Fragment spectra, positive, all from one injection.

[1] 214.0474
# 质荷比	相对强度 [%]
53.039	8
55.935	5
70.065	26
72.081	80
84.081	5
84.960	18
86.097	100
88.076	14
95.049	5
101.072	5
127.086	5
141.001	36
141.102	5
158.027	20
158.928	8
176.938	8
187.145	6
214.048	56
The ion is C10H9NNaO3+. Another ion of the same compound would help confirm this. Some main peaks are unassigned, so the spectrum may be mixed. Retention time: 2.1 min.

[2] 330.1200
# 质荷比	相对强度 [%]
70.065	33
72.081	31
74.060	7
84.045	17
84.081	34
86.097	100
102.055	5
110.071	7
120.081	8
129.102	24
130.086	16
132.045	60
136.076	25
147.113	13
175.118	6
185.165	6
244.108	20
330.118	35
Low-mass fragments fit 147.113 C6H15N2O2+, 136.076 C8H10NO+, 130.086 C6H12NO2+, 120.081 C8H10N+, 110.071 C5H8N3+, 86.097 C5H12N+, 84.081 C5H10N+, 84.045 C4H6NO+, 74.060 C3H8NO+, 72.081 C4H10N+, 70.065 C4H8N+. Often a marker: 136.076 (tyrosine immonium), 86.097 (leucine or isoleucine immonium), 84.081 (lysine or pipecolate immonium); isomers are possible. Ranked ion formulas (unconfirmed): C15H16N5O4+ (89% of fragment height). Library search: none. Retention time: 2.1 min.

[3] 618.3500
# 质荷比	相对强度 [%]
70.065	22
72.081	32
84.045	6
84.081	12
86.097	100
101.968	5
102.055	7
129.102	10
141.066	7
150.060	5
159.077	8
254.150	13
Low-mass fragments fit 159.077 C6H11N2O3+, 141.066 C6H9N2O2+, 129.102 C6H13N2O+, 102.055 C4H8NO2+, 86.097 C5H12N+, 84.081 C5H10N+, 84.045 C4H6NO+, 72.081 C4H10N+, 70.065 C4H8N+. Often a marker: 86.097 (leucine or isoleucine immonium), 70.065 (proline immonium); isomers are possible. Ranked ion formulas (unconfirmed): C31H48N5O8+ (90% of fragment height). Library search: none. Retention time: 2.2 min.

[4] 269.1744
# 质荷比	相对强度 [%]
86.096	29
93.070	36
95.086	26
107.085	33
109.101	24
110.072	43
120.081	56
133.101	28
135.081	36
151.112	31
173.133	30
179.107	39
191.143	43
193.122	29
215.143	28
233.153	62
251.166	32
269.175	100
Neutral losses: 2 H2O to 233.153, 3 H2O to 215.143. Low-mass fragments fit 151.112 C10H15O+, 135.081 C9H11O+, 133.101 C10H13+, 120.081 C8H10N+, 110.072 C5H8N3+, 109.101 C8H13+, 107.085 C8H11+, 95.086 C7H11+, 93.070 C7H9+, 86.096 C5H12N+. Often a marker: 120.081 (phenylalanine immonium), 110.072 (histidine immonium), 86.096 (leucine or isoleucine immonium); isomers are possible. No confident formula. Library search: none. Retention time: 2.2 min.

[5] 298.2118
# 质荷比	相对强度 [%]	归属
70.065	8	C4H8N+
84.081	7	C5H10N+
86.097	100	C5H12N+
87.100	2
110.071	5	C5H8N3+
120.081	10	C8H10N+
129.102	3
157.133	5	C8H17N2O+
199.181	45	C11H23N2O+ (C4H5NO2 lost)
227.176	16	C12H23N2O2+ (C3H5NO lost)
Tentative composition C15H28N3O3+. Another ion of the same compound would help confirm this. Estimated probability 0.60. Retention time: 2.2 min.

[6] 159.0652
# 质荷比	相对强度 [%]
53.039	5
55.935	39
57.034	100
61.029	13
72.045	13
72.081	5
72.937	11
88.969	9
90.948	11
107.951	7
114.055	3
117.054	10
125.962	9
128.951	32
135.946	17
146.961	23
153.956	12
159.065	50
Tentative composition C7H11O4+. Retention time: 2.2 min.

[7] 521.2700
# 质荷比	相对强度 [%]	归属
70.066	100	C4H8N+
72.081	28	C4H10N+
84.045	9	C4H6NO+
84.081	14	C5H10N+
86.097	81	C5H12N+
110.071	15	C5H8N3+
120.081	20	C8H10N+
129.102	22	C6H13N2O+
136.076	32	C8H10NO+
183.149	25	C10H19N2O+
233.129	17
325.149	24	C12H22N4NaO5+
358.199	6
378.212	32
424.218	20
503.260	22	C22H36N6NaO6+ (H2O lost)
504.243	6	C22H35N5NaO7+ (NH3 lost)
521.270	98	C22H38N6NaO7+ (precursor)
Tentative composition C22H38N6NaO7+. Another ion of the same compound would help confirm this. Estimated probability 0.52. Retention time: 2.2 min.

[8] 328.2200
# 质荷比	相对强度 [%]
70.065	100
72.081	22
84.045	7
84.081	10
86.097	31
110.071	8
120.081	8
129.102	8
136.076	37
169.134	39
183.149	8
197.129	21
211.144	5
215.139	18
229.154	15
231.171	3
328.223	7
Low-mass fragments fit 129.102 C6H13N2O+, 120.081 C8H10N+, 110.071 C5H8N3+, 86.097 C5H12N+, 84.081 C5H10N+, 84.045 C4H6NO+, 72.081 C4H10N+, 70.065 C4H8N+. Often a marker: 86.097 (leucine or isoleucine immonium), 70.065 (proline immonium); isomers are possible. No confident formula. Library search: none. Retention time: 2.3 min.

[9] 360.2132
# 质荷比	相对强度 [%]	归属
70.065	29	C4H8N+
72.081	100	C4H10N+
84.045	12	C4H6NO+
84.081	15	C5H10N+
86.097	66	C5H12N+
102.055	17	C4H8NO2+
110.071	13	C5H8N3+
120.081	7	C8H10N+
129.103	12	C6H13N2O+
132.102	9	C6H14NO2+
147.112	12	C6H15N2O2+
175.119	7
183.113	7	C9H15N2O2+
197.128	11	C10H17N2O2+
201.124	40	C9H17N2O3+
215.140	10	C10H19N2O3+
229.118	28	C10H17N2O4+
243.133	20	C11H19N2O4+
C16H30N3O6+; most likely C16H29N3O6 as [M+H]+. No structure assigned. Estimated probability 0.98. Retention time: 2.3 min.
Possible structures for C16H29N3O6 [M+H]+ (probability): 7% Val-Glu-Ile, CCC(C)C(NC(=O)C(CCC(=O)O)NC(=O)C(N)C(C)C)C(=O)O; 3% Glu-Val-Ile, CCC(C)C(NC(=O)C(NC(=O)C(N)CCC(=O)O)C(C)C)C(=O)O; 90% something else

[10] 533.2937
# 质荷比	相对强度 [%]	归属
70.065	12	C4H8N+
72.081	100	C4H10N+
86.097	39	C5H12N+
129.102	10	C6H13N2O+
136.075	7	C8H10NO+
145.061	9	C5H9N2O3+
169.097	8	C8H13N2O2+
173.129	55	C8H17N2O2+
187.108	8	C8H15N2O3+
201.123	29	C9H17N2O3+
213.123	8	C10H17N2O3+
226.119	7	C10H16N3O3+
244.129	15	C10H18N3O4+
290.171	7	C12H24N3O5+
313.151	11
327.167	11
331.162	9	C13H23N4O6+
426.235	7	C19H32N5O6+
Tentative composition C22H41N6O9+. Estimated probability 0.56. Retention time: 2.3 min.

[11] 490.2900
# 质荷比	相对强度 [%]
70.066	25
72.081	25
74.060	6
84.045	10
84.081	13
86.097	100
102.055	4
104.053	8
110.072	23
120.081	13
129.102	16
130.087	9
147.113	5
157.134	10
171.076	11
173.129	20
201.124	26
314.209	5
Low-mass fragments fit 173.129 C8H17N2O2+, 171.076 C7H11N2O3+, 157.134 C8H17N2O+, 147.113 C6H15N2O2+, 130.087 C6H12NO2+, 129.102 C6H13N2O+, 120.081 C8H10N+, 110.072 C5H8N3+, 86.097 C5H12N+, 84.081 C5H10N+, 84.045 C4H6NO+, 74.060 C3H8NO+, 72.081 C4H10N+, 70.066 C4H8N+. Often a marker: 110.072 (histidine immonium), 86.097 (leucine or isoleucine immonium), 70.066 (proline immonium); isomers are possible. Ranked ion formulas (unconfirmed): C26H40N3O6+ (96% of fragment height). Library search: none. Retention time: 2.3 min.

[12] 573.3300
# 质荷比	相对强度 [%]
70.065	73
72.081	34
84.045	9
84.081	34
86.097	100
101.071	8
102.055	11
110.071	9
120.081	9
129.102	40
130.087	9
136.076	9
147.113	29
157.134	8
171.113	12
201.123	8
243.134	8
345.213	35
Low-mass fragments fit 157.134 C8H17N2O+, 147.113 C6H15N2O2+, 136.076 C8H10NO+, 130.087 C6H12NO2+, 129.102 C6H13N2O+, 120.081 C8H10N+, 110.071 C5H8N3+, 102.055 C4H8NO2+, 101.071 C4H9N2O+, 86.097 C5H12N+, 84.081 C5H10N+, 84.045 C4H6NO+, 72.081 C4H10N+, 70.065 C4H8N+. Often a marker: 86.097 (leucine or isoleucine immonium), 84.081 (lysine or pipecolate immonium), 70.065 (proline immonium); isomers are possible. No confident formula. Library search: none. Retention time: 2.3 min.

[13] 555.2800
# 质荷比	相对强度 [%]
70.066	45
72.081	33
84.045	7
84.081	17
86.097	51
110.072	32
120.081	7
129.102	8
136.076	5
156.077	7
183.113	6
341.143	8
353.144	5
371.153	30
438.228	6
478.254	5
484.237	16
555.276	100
Low-mass fragments fit 156.077 C6H10N3O2+, 136.076 C8H10NO+, 129.102 C6H13N2O+, 120.081 C8H10N+, 86.097 C5H12N+, 84.081 C5H10N+, 84.045 C4H6NO+, 72.081 C4H10N+, 70.066 C4H8N+. Often a marker: 86.097 (leucine or isoleucine immonium), 84.081 (lysine or pipecolate immonium), 70.066 (proline immonium); isomers are possible. No confident formula. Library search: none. Retention time: 2.3 min.

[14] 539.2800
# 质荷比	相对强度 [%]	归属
54.969	5
70.065	46	C4H8N+
72.081	51	C4H10N+
74.060	7	C3H8NO+
84.045	26	C4H6NO+
84.081	20	C5H10N+
86.097	100	C5H12N+
101.071	25	C4H9N2O+
102.055	11	C4H8NO2+
110.071	39	C5H8N3+
120.081	29	C8H10N+
129.102	32	C6H13N2O+
136.076	13	C8H10NO+
141.859	7
143.119	7	C7H15N2O+
197.129	7	C10H17N2O2+
201.123	13	C9H17N2O3+
539.281	33	C24H39N6O8+ (precursor)
Tentative composition C24H39N6O8+. Another ion of the same compound would help confirm this. Estimated probability 0.69. Retention time: 2.3 min.

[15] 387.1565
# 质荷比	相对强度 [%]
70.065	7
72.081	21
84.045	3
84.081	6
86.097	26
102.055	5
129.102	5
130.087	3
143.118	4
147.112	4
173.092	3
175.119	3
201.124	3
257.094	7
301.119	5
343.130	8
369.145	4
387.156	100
Low-mass fragments fit 173.092 C7H13N2O3+, 147.112 C6H15N2O2+, 130.087 C6H12NO2+, 129.102 C6H13N2O+, 102.055 C4H8NO2+, 86.097 C5H12N+, 84.081 C5H10N+, 84.045 C4H6NO+, 72.081 C4H10N+, 70.065 C4H8N+. Often a marker: 86.097 (leucine or isoleucine immonium), 84.081 (lysine or pipecolate immonium), 70.065 (proline immonium); isomers are possible. Ranked ion formulas (unconfirmed): C20H23N2O6+ (87% of fragment height). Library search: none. Retention time: 2.3 min.

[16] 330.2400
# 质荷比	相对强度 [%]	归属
70.065	28	C4H8N+
72.081	49	C4H10N+
84.044	12	C4H6NO+
84.081	18	C5H10N+
86.097	100	C5H12N+
87.100	3
110.071	11	C5H8N3+
120.081	11	C8H10N+
129.102	14	C6H13N2O+
130.086	5	C6H12NO2+
132.044	12	C8H6NO+
136.075	13	C8H10NO+
147.113	4
173.129	5	C8H17N2O2+
175.119	4
185.165	43	C10H21N2O+
213.160	13	C11H21N2O2+
254.118	9
C16H32N3O4+; most likely C16H31N3O4 as [M+H]+. No structure assigned. Estimated probability 0.96. Retention time: 2.3 min.
Possible structures for C16H31N3O4 [M+H]+ (probability): 11% Leu-Val-Val, CC(C)CC(N)C(=O)NC(C(=O)NC(C(=O)O)C(C)C)C(C)C; 5% Ile-Val-Val, CCC(C)C(N)C(=O)NC(C(=O)NC(C(=O)O)C(C)C)C(C)C; 5% Val-Ile-Val, CCC(C)C(NC(=O)C(N)C(C)C)C(=O)NC(C(=O)O)C(C)C; 3% Val-Leu-Val, CC(C)CC(NC(=O)C(N)C(C)C)C(=O)NC(C(=O)O)C(C)C; 76% something else

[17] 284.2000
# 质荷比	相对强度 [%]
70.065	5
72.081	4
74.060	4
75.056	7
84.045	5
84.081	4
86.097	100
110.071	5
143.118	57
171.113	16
Low-mass fragments fit 86.097 C5H12N+, 84.045 C4H6NO+, 75.056 C2H7N2O+, 70.065 C4H8N+. Often a marker: 86.097 (leucine or isoleucine immonium); isomers are possible. No confident formula. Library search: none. Retention time: 2.4 min.

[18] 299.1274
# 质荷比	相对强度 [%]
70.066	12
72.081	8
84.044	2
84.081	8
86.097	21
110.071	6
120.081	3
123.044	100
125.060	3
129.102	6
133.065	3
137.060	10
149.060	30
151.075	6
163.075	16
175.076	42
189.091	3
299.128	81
Low-mass fragments fit 123.044 C7H7O2+, 110.071 C5H8N3+, 86.097 C5H12N+, 84.081 C5H10N+, 72.081 C4H10N+, 70.066 C4H8N+. Often a marker: 86.097 (leucine or isoleucine immonium); isomers are possible. No confident formula. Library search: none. Retention time: 2.4 min.

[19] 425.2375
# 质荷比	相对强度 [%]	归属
70.065	12	C4H8N+
72.081	11	C4H10N+
74.060	5	C3H8NO+
84.045	5	C4H6NO+
84.081	10	C5H10N+
86.097	24	C5H12N+
110.071	9	C5H8N3+
120.081	8	C8H10N+
129.102	10	C6H13N2O+
136.076	6	C8H10NO+
142.047	4	C4H9NNaO3+
192.111	6	C8H15N3NaO+
211.106	19	C8H16N2NaO3+
278.184	30	C13H25N3NaO2+
306.179	11	C14H25N3NaO3+
324.189	41	C14H27N3NaO4+
363.237	17	C17H32N4NaO3+ (CH2O3 lost)
425.238	100	C18H34N4NaO6+ (precursor)
C18H34N4NaO6+; most likely C18H34N4O6 as [M+Na]+. No structure assigned. Estimated probability 0.75. Retention time: 2.4 min.

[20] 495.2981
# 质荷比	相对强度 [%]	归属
70.065	41	C4H8N+
72.081	37	C4H10N+
74.060	9	C3H8NO+
84.045	15	C4H6NO+
84.081	34	C5H10N+
86.097	100	C5H12N+
100.076	9	C5H10NO+
102.055	10	C4H8NO2+
110.071	28	C5H8N3+
112.112	18	C7H14N+
120.081	18	C8H10N+
129.102	22	C6H13N2O+
136.076	23	C8H10NO+
155.118	11	C8H15N2O+
157.134	15	C8H17N2O+
185.128	9	C9H17N2O2+
466.270	15	C27H36N3O4+ (CH3N lost)
495.299	60	C28H39N4O4+ (precursor)
C28H39N4O4+; most likely C28H38N4O4 as [M+H]+. No structure assigned. Estimated probability 0.77. Retention time: 2.4 min.
Possible structures for C28H38N4O4 [M+H]+ (probability): 17% O=C1CC2NCCCNCCCCN(CCCN1)C(=O)CCc1ccc(O)c(c1)Oc1ccc2cc1 (in silico); 83% something else

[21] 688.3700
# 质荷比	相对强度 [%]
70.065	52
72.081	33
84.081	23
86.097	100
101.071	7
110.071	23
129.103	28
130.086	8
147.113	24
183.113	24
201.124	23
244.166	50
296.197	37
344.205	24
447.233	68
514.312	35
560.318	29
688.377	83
Low-mass fragments fit 147.113 C6H15N2O2+, 130.086 C6H12NO2+, 129.103 C6H13N2O+, 110.071 C5H8N3+, 101.071 C4H9N2O+, 86.097 C5H12N+, 84.081 C5H10N+, 72.081 C4H10N+, 70.065 C4H8N+. Often a marker: 110.071 (histidine immonium), 86.097 (leucine or isoleucine immonium), 84.081 (lysine or pipecolate immonium); isomers are possible. No confident formula. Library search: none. Retention time: 2.4 min.

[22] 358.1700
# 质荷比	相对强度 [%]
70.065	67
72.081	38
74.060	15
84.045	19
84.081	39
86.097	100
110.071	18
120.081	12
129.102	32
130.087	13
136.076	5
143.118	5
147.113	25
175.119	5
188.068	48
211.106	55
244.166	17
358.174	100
Low-mass fragments fit 147.113 C6H15N2O2+, 130.087 C6H12NO2+, 129.102 C6H13N2O+, 120.081 C8H10N+, 110.071 C5H8N3+, 86.097 C5H12N+, 84.081 C5H10N+, 84.045 C4H6NO+, 74.060 C3H8NO+, 72.081 C4H10N+, 70.065 C4H8N+. Often a marker: 110.071 (histidine immonium), 86.097 (leucine or isoleucine immonium), 84.081 (lysine or pipecolate immonium); isomers are possible. No confident formula. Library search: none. Retention time: 2.4 min.

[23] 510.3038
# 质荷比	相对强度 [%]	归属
70.065	21	C4H8N+
72.081	18	C4H10N+
74.060	6	C3H8NO+
84.045	10	C4H6NO+
84.081	13	C5H10N+
86.097	41	C5H12N+
110.071	100	C5H8N3+
120.081	6	C8H10N+
129.102	11	C6H13N2O+
136.076	16	C8H10NO+
138.066	9	C6H8N3O+
178.134	25	C10H16N3+
223.156	56	C11H19N4O+
242.150	17	C11H20N3O3+
243.134	6	C11H19N2O4+
251.151	64	C12H19N4O2+
361.200	15
510.307	15	C23H40N7O6+ (precursor)
C23H40N7O6+; most likely C23H39N7O6 as [M+H]+. No structure assigned. Estimated probability 0.76. Retention time: 2.5 min.

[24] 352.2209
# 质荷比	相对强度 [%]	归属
70.065	15	C4H8N+
72.081	25	C4H10N+
84.045	6	C4H6NO+
84.081	11	C5H10N+
86.097	44	C5H12N+
110.071	7	C5H8N3+
120.081	10	C8H10N+
129.102	10	C6H13N2O+
130.086	2	C6H12NO2+
136.076	19	C8H10NO+
140.068	7	C5H11NNaO2+
150.053	7	C6H9NNaO2+
154.084	15	C6H13NNaO2+
159.113	11	C7H15N2O2+
166.086	6	C9H12NO2+
239.137	39	C10H20N2NaO3+
253.153	6	C11H22N2NaO3+ (C5H9NO lost)
352.221	100	C16H31N3NaO4+ (precursor)
C16H31N3NaO4+; most likely C16H31N3O4 as [M+Na]+. No structure assigned. Estimated probability 0.74. Retention time: 2.5 min.
Possible structures for C16H31N3O4 [M+Na]+ (probability): 10% Val-Val-Ile, CCC(C)C(NC(=O)C(NC(=O)C(N)C(C)C)C(C)C)C(=O)O; 3% Val-Val-Leu, CC(C)CC(NC(=O)C(NC(=O)C(N)C(C)C)C(C)C)C(=O)O; 87% something else

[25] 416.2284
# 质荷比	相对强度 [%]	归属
70.065	43	C4H8N+
72.081	55	C4H10N+
84.044	18	C4H6NO+
84.081	20	C5H10N+
86.097	100	C5H12N+
87.055	9	C3H7N2O+
110.071	63	C5H8N3+
120.081	28	C8H10N+
129.102	24	C6H13N2O+
136.076	13	C8H10NO+
141.066	14	C6H9N2O2+
147.113	11	C6H15N2O2+
169.133	10	C9H17N2O+
175.119	12	C6H15N4O2+
197.129	9	C10H17N2O2+
207.113	36	C11H15N2O2+
223.155	15	C11H19N4O+
251.150	19	C12H19N4O2+
Tentative composition C21H30N5O4+. Estimated probability 0.59. Retention time: 2.5 min.

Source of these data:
Organism: Mus musculus
MS platform: Q Exactive
Study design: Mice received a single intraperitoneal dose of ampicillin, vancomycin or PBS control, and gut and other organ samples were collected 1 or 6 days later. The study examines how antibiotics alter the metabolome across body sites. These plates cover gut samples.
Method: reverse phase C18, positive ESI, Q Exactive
Extract: methanol-water (1:1)
Material: caecum
Title: ABX 3D Mouse Plates 1-16
MassIVE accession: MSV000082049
